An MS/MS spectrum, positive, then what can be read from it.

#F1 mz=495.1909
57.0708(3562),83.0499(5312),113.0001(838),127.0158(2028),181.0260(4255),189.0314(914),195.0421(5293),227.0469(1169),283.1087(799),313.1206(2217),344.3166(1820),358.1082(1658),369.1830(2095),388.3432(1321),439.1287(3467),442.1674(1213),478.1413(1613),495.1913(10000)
Precursor loses C4H8 to 439.1287. Low-mass fragments fit 57.0708 C4H9+. No confident formula. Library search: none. Retention time: 2.3 min.

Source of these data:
Sample origin: Homo sapiens
Acquired on: Q-Exactive
Preparation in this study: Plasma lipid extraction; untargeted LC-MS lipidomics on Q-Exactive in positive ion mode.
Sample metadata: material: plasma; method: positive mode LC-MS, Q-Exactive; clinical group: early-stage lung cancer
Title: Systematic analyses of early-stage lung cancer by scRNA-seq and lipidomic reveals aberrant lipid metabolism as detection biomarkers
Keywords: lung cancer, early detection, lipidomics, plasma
